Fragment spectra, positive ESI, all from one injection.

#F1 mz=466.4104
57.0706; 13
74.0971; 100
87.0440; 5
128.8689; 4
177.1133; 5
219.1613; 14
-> Unknown. RT = 10.2 min

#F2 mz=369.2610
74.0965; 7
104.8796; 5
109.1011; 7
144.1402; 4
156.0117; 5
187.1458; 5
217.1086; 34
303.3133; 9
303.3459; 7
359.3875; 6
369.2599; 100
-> No confident match or formula. RT = 10.8 min

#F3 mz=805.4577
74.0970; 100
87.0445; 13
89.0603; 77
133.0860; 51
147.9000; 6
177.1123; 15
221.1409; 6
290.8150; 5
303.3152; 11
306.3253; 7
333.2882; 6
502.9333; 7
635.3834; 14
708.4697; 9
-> Unassigned. RT = 4.4 min

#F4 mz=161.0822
54.0345; 12 = C3H4N+
68.0501; 46 = C4H6N+ (loss of C4H3N3)
79.0296; 21 = C4H3N2+ (loss of C4H6N2)
92.0500; 12 = C6H6N+ (loss of C2H3N3)
93.0453; 76 = C5H5N2+ (loss of C3H4N2)
95.0607; 19 = C5H7N2+ (loss of C3H2N2)
96.0449; 35
105.0699; 16
119.0605; 23 = C7H7N2+ (loss of CH2N2)
120.0559; 87 = C6H6N3+ (loss of C2H3N)
121.0637; 29 = C6H7N3+•
133.0649; 94
134.0713; 21
161.0820; 100 = precursor
-> The ion is C8H9N4+. RT = 0.1 min

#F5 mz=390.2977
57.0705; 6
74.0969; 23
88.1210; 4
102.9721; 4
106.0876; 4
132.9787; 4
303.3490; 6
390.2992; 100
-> Unknown. RT = 10.6 min

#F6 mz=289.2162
81.0704; 5 = C6H9+
83.0858; 5 = C6H11+
95.0855; 5 = C7H11+
133.1011; 4 = C10H13+
161.0961; 16 = C11H13O+
175.1116; 5 = C12H15O+
189.1278; 26 = C13H17O+
190.1184; 3
205.1590; 6 = C14H21O+ (loss of C5H8O)
231.1493; 7
231.1744; 100 = C16H23O+ (loss of C3H6O)
233.1541; 3
247.2048; 4
289.2157; 37 = precursor
-> Ion C19H29O2+, likely [M+H]+ of C19H28O2; structure open. RT = 10.1 min.
Possible structures for C19H28O2 [M+H]+ (probability): CC1COC(C)(c2ccc3c(c2)C(C)(C)CCC3(C)C)O1: 0.22 | Cc1cc2c(cc1C1OCC(C)O1)C(C)(C)CCC2(C)C: 0.07 | 1-[2,4,6-tri(propan-2-yl)phenyl]butane-1,3-dione, CC(=O)CC(=O)c1c(C(C)C)cc(C(C)C)cc1C(C)C: 0.05 | something else: 0.66

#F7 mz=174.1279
57.0705; 2 = C4H9+
118.0653; 11 = C8H8N+ (loss of C4H8)
132.0808; 25 = C9H10N+ (loss of C3H6)
133.9306; 2
144.0810; 4 = C10H10N+ (loss of C2H6)
145.0882; 5 = C10H11N+•
148.9767; 4
151.9406; 4
158.0970; 3 = C11H12N+ (loss of CH4)
159.1043; 8 = C11H13N+•
169.9525; 2
174.1277; 100 = precursor
-> [M+H]+ of C12H15N; probably 2,2,4-Trimethyl-1,2-dihydroquinoline, CC1=CC(C)(C)Nc2ccccc21 or a near isomer. RT = 8.0 min.
Possible structures for C12H15N [M+H]+ (probability): 2,2,4-Trimethyl-1,2-dihydroquinoline, CC1=CC(C)(C)Nc2ccccc21: 0.43 | something else: 0.57

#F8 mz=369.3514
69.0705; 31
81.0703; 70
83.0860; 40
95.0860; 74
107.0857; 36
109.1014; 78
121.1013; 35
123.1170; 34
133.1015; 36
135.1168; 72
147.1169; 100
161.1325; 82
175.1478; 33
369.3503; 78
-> No confident match or formula. RT = 10.5 min

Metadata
Instrument: Q Exactive HF
Study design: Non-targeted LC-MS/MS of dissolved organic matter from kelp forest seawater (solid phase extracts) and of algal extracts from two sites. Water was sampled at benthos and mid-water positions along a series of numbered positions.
Sample: run type: blank
Dataset: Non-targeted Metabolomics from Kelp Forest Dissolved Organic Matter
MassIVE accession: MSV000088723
